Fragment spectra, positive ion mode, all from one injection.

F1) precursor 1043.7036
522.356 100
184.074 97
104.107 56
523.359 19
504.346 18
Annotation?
Fragments: 184.074 C5H15NO4P+, 104.107 C5H14NO+. The ion is C52H105N2O14P2+. Likely class: Glycerophospholipids. Estimated probability 0.99. Retention 7.8 min.

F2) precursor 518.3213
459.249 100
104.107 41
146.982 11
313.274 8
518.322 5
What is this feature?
Mass differences fit C3H9N to 459.249. Main product ions: 459.249 C21H41NaO7P+, 146.982 C2H5NaO4P+, 104.107 C5H14NO+. Likely the lipid LPC 16:0 (C24H50NO7P, [M+Na]+). Estimated probability 0.73. Retention 7.6 min.

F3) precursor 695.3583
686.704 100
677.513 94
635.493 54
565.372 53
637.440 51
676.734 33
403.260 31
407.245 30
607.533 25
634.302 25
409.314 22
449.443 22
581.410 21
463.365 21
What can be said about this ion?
Tentative composition C35H57N2O8P2+. Another ion of the same compound would help confirm this. Retention 8.0 min.

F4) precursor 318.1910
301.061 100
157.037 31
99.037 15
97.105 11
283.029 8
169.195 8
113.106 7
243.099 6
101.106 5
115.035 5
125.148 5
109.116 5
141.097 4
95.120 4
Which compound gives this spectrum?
The ion is C15H28NO6+. A better scan would help confirm this. Much of the strong signal is not assigned to this ion. Retention 7.0 min.

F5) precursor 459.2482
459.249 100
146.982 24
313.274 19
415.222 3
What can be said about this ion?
Main product ions: 415.222 C19H37NaO6P+, 313.274 C19H37O3+, 146.982 C2H5NaO4P+. [M+Na]+ of C21H41O7P; a weak lead is C=COP(=O)(O)OCC(O)COC(=O)CCCCCCCCCCCCCCC or something close to it. Likely class: Glycerophospholipids. Estimated probability 0.51. Retention 7.6 min.
Ranked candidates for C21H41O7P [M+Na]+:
- C=COP(=O)(O)OCC(O)COC(=O)CCCCCCCCCCCCCCC: 0.25
- CCCCCCCCCCCCCCCC(=O)OCC(O)COP1(=O)OCCO1 (in silico): 0.10
- none of these: 0.65

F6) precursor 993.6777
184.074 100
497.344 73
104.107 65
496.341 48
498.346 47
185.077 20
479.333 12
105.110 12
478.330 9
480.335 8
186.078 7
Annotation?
Tentative composition C48H101N2O14P2+. The selected precursor is its M+2 isotope peak. Estimated probability 0.85. Retention 7.6 min.

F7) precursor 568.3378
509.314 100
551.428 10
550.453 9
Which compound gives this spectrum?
The ion is C28H52NNaO7P+. A better scan would help confirm this. Much of the strong signal is not assigned to this ion. Retention 7.4 min.

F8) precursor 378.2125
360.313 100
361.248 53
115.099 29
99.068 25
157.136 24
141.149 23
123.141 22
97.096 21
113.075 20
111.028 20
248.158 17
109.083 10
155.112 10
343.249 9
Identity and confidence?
Tentative composition C17H32NO8+. A better scan would help confirm this. Retention 7.0 min.

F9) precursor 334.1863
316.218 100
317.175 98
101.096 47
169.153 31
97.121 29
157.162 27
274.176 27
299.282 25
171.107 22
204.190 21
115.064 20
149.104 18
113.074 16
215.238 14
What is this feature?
The ion is C15H28NO7+. A better scan would help confirm this. Retention 7.2 min.

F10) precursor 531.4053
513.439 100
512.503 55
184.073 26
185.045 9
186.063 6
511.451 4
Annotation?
Tentative composition C33H55O5+. A better scan would help confirm this. Much of the strong signal is not assigned to this ion. Retention 7.8 min.

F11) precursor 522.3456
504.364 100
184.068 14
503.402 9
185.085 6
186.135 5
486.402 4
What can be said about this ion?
Tentative composition C26H51NO7P+. The selected precursor is its M+2 isotope peak. Retention 7.0 min.

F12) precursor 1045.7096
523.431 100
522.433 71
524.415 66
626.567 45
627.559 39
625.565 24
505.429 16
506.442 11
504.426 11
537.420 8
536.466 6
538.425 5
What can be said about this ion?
Tentative composition C52H105N2O14P2+. The selected precursor is its M+2 isotope peak. Retention 7.9 min.

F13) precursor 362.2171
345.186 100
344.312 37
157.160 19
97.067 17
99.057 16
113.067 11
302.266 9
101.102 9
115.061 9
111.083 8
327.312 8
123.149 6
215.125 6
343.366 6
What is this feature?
The ion is C17H32NO7+. A better scan would help confirm this. Retention 7.0 min.

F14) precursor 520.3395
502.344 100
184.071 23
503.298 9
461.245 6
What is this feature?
Tentative composition C26H51NO7P+. Much of the strong signal is not assigned to this ion. Retention 7.2 min.

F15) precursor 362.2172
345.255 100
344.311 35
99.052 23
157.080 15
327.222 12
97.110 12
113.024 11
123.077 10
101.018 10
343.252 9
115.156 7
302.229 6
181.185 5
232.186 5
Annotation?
The ion is C17H32NO7+. A better scan would help confirm this. Retention 7.4 min.

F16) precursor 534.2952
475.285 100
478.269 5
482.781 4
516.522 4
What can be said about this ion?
Likely the lipid LPC 16:0 (C24H50NO7P, [M+K]+). A better scan would help confirm this. Estimated probability 0.78. Retention 7.7 min.

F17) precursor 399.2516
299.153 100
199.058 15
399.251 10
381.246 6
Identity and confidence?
The ion is C18H40O7P+. A better scan would help confirm this. Much of the strong signal is not assigned to this ion. Retention 7.1 min.

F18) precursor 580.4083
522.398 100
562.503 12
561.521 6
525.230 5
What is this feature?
Tentative composition C28H59N3O7P+. A better scan would help confirm this. Retention 7.9 min.

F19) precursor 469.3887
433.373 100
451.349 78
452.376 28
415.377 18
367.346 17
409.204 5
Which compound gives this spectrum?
Tentative composition C28H53O5+. A better scan would help confirm this. Retention 7.4 min.

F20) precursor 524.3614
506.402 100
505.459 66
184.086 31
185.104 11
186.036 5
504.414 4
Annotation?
The ion is C26H53NO7P+. The selected precursor is its M+2 isotope peak. Retention 7.8 min.

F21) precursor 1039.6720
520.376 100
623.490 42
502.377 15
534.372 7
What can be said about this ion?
Tentative composition C52H101N2O14P2+. A better scan would help confirm this. Much of the strong signal is not assigned to this ion. Retention 6.9 min.

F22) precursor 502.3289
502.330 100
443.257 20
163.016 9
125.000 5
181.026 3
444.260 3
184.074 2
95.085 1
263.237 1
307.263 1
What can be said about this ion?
Mass differences fit C3H9N to 443.257. Peaks explained: 443.257 C23H40O6P+, 163.016 C5H8O4P+. Likely the lipid LPC O-18:4 (C26H48NO6P, [M+H]+). Estimated probability 0.87. Retention 6.9 min.

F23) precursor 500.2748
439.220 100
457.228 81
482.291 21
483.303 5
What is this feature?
The ion is C23H44NNaO7P+. A better scan would help confirm this. Retention 7.1 min.

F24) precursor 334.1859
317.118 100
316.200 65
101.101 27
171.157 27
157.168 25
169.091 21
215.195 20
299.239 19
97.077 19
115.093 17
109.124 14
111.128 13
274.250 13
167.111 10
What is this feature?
The ion is C15H28NO7+. A better scan would help confirm this. Retention 6.9 min.

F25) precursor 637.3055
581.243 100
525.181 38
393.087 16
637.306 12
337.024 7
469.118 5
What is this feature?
Mass differences fit C4H8 to 581.243. Tentative composition C33H51O8P2+. Another ion of the same compound would help confirm this. Estimated probability 0.71. Retention 8.0 min.

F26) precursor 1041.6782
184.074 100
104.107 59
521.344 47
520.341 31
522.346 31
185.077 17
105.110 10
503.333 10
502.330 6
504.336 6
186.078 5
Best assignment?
Tentative composition C52H101N2O14P2+. The selected precursor is its M+2 isotope peak. Estimated probability 0.81. Retention 6.9 min.

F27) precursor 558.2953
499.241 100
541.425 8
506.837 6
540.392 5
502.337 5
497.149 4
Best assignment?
The ion is C26H50KNO7P+. Another ion of the same compound would help confirm this. Much of the strong signal is not assigned to this ion. Retention 7.0 min.

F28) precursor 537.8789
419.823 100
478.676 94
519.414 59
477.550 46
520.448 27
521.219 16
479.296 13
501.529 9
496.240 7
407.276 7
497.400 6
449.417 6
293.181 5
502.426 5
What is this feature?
Likely inorganic or metal-containing ion. A better scan would help confirm this. Estimated probability 0.78. Retention 7.3 min.

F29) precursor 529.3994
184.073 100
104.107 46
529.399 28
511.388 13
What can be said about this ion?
Mass differences fit H2O to 511.388. Small ions: 104.107 C5H14NO+. Possible markers: 104.107 (choline). Ranked ion formulas (unconfirmed): C25H58N2O7P+ 0.16. Retention 7.7 min.

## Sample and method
Source: Homo sapiens
Mass spectrometer: LTQ Velos ETD
Study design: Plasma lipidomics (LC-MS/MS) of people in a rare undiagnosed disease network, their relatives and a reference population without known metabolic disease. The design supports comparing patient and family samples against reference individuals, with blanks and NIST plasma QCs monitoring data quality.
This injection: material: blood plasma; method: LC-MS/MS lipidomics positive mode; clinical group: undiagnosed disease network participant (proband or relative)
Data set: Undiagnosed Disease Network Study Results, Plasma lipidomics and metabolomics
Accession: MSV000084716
